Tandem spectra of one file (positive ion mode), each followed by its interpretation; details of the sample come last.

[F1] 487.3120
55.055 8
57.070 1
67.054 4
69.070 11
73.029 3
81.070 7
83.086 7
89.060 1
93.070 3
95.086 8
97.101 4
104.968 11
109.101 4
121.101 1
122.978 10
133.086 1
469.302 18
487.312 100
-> Precursor loses H2O to 469.302. By mass alone: 121.101 C9H13+, 109.101 C8H13+, 97.101 C7H13+, 95.086 C7H11+, 93.070 C7H9+, 89.060 C4H9O2+, 83.086 C6H11+, 81.070 C6H9+, 73.029 C3H5O2+, 69.070 C5H9+, 67.054 C5H7+, 57.070 C4H9+, 55.055 C4H7+. It comes off at 353 s.

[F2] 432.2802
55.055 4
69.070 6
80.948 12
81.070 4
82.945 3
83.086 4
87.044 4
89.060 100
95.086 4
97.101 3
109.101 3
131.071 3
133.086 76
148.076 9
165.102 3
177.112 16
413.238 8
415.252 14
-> Likely Nonaethylene glycol, OCCOCCOCCOCCOCCOCCOCCOCCOCCO (C18H38O10, [M+NH4]+). Likely class: Organooxygen compounds. Confidence 0.85. It comes off at 353 s.
Chance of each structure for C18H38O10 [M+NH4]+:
- Nonaethylene glycol, OCCOCCOCCOCCOCCOCCOCCOCCOCCO: 85%
- none of these: 15%
Peaks:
- 55.055 C4H7+
- 69.070 C5H9+
- 83.086 C6H11+
- 89.060 C4H9O2+ (*CCOCCO)
- 95.086 C7H11+
- 133.086 C6H13O3+ (*CCOCCOCCO)
- 177.112 C8H17O4+ (*CCOCCOCCOCCO)
- 415.252 C18H39O10+ (loss of NH3)

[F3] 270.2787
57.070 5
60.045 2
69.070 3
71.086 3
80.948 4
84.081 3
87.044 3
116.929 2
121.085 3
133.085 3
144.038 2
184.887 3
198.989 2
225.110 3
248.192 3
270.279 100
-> Best ion formula, uncertain: C17H36NO+. It comes off at 354 s.

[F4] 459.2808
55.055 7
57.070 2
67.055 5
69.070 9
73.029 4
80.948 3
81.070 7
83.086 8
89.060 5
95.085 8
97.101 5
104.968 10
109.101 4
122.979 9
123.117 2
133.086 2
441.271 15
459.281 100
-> Likely decaethylene glycol, OCCOCCOCCOCCOCCOCCOCCOCCOCCOCCO (C20H42O11, [M+H]+). A better scan would help confirm this. Confidence 0.80. It comes off at 356 s.
Chance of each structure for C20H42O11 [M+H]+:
- decaethylene glycol, OCCOCCOCCOCCOCCOCCOCCOCCOCCOCCO: 80%
- none of these: 20%
Peaks:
- 55.055 C4H7+
- 57.070 C4H9+
- 67.055 C5H7+
- 69.070 C5H9+
- 73.029 C3H5O2+
- 81.070 C6H9+
- 83.086 C6H11+
- 89.060 C4H9O2+ (*CCOCCO)
- 95.085 C7H11+
- 97.101 C7H13+
- 109.101 C8H13+
- 123.117 C9H15+
- 133.086 C6H13O3+ (*CCOCCOCCO)
- 441.271 C20H41O10+ (loss of H2O)
- 459.281 C20H43O11+ (precursor)

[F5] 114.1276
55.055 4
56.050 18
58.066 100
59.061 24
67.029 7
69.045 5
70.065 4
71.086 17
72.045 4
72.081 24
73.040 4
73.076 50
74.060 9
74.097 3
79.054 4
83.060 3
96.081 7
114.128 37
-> Ion C7H16N+, likely [M+H]+ of C7H15N; structure open. Confidence 0.74. It comes off at 357 s.
Chance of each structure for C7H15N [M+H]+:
- N-ethenyl-3-methylbutan-1-amine, C=CNCCC(C)C: 6%
- 1-(3-methylbutyl)aziridine, CC(C)CCN1CC1: 5%
- none of these: 89%
Peaks:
- 55.055 C4H7+ (loss of C3H9N)
- 56.050 C3H6N+ (loss of C4H10)
- 58.066 C3H8N+ (loss of C4H8)
- 71.086 C5H11+ (loss of C2H5N)
- 72.081 C4H10N+ (loss of C3H6)
- 114.128 C7H16N+ (precursor)

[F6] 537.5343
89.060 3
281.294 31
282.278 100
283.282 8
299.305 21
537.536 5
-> [M+H]+ of C34H68N2O2; a weak lead is N-[2-(hexadecanoylamino)ethyl]hexadecanamide, CCCCCCCCCCCCCCCC(=O)NCCNC(=O)CCCCCCCCCCCCCCC or something close to it. Likely class: Fatty Acyls. Confidence 0.68. It comes off at 358 s.
Chance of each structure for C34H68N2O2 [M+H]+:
- N-[2-(hexadecanoylamino)ethyl]hexadecanamide, CCCCCCCCCCCCCCCC(=O)NCCNC(=O)CCCCCCCCCCCCCCC: 68%
- none of these: 32%
Peaks:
- 281.294 C18H37N2+
- 282.278 C18H36NO+
- 299.305 C18H39N2O+
- 537.536 C34H69N2O2+ (precursor)

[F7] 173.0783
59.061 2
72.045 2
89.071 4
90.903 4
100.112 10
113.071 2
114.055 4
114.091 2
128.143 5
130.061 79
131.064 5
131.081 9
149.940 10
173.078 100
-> Best ion formula, uncertain: C6H14NaO4+. This ion alone may not settle the call. It comes off at 360 s.

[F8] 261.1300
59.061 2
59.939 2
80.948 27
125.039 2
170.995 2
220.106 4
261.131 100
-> Ion formula C10H22NaO6+; adduct and structure open. This ion alone may not settle the call. It comes off at 360 s.

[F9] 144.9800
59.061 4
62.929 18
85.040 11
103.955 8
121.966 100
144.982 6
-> Likely inorganic or metal-containing ion. A better scan would help confirm this. Confidence 0.78. It comes off at 361 s.

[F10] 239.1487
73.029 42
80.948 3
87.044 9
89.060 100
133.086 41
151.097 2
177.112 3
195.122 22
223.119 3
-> Likely pentaethylene glycol, OCCOCCOCCOCCOCCO (C10H22O6, [M+H]+). Likely class: Organooxygen compounds. Confidence 0.88. It comes off at 361 s.
Chance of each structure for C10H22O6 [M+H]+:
- pentaethylene glycol, OCCOCCOCCOCCOCCO: 88%
- none of these: 12%
Peaks:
- 73.029 C3H5O2+ (loss of C7H18O4)
- 87.044 C4H7O2+ (loss of C6H16O4)
- 89.060 C4H9O2+ (*CCOCCO)
- 133.086 C6H13O3+ (*CCOCCOCCO)
- 195.122 C8H19O5+ (loss of C2H4O)

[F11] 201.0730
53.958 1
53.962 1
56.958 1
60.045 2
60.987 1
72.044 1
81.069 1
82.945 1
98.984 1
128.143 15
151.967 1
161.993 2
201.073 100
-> Best ion formula, uncertain: C7H14NaO5+. This ion alone may not settle the call. It comes off at 362 s.

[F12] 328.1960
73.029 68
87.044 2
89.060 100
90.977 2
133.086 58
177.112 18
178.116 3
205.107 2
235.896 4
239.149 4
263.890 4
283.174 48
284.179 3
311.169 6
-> Likely O=COCCOCCOCCOCCOCCOCCO (C13H26O8, [M+NH4]+). Likely class: Carboxylic acids and derivatives. Confidence 0.75. It comes off at 363 s.
Chance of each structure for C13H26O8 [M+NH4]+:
- O=COCCOCCOCCOCCOCCOCCO: 75%
- none of these: 25%
Peaks:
- 73.029 C3H5O2+
- 89.060 C4H9O2+ (*CCOCCO)
- 133.086 C6H13O3+ (*CCOCCOCCO)
- 177.112 C8H17O4+ (*CCOCCOCCOCCO)
- 283.174 C12H27O7+ (loss of CH3NO)
- 311.169 C13H27O8+ (loss of NH3)

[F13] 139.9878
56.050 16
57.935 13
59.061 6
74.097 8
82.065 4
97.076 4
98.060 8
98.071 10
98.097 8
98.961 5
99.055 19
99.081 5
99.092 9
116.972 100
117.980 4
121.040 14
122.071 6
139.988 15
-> Reads as nickel adduct ion (NiC4H6N2+). Confidence 0.60. It comes off at 364 s.

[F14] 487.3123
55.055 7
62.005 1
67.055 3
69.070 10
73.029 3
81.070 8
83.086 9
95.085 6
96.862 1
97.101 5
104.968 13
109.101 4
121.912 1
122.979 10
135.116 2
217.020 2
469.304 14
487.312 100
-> Precursor loses H2O to 469.304. By mass alone: 135.116 C10H15+, 109.101 C8H13+, 97.101 C7H13+, 95.085 C7H11+, 83.086 C6H11+, 81.070 C6H9+, 73.029 C3H5O2+, 69.070 C5H9+, 67.055 C5H7+, 55.055 C4H7+. It comes off at 364 s.

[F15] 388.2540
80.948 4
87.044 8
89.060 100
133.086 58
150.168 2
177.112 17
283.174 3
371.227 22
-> Likely Octaethylene glycol, OCCOCCOCCOCCOCCOCCOCCOCCO (C16H34O9, [M+NH4]+). Likely class: Organooxygen compounds. Confidence 0.78. It comes off at 365 s.
Chance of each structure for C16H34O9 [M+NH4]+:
- Octaethylene glycol, OCCOCCOCCOCCOCCOCCOCCOCCO: 78%
- none of these: 22%
Peaks:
- 87.044 C4H7O2+
- 89.060 C4H9O2+ (*CCOCCO)
- 133.086 C6H13O3+ (*CCOCCOCCO)
- 177.112 C8H17O4+ (*CCOCCOCCOCCO)
- 371.227 C16H35O9+ (loss of NH3)

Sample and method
Source given for the study: environmental samples
Instrument: Q Exactive
Preparation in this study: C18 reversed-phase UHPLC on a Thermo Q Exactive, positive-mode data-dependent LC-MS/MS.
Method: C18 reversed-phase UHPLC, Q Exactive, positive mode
Study: EMP 500 Metabolomics
Tags: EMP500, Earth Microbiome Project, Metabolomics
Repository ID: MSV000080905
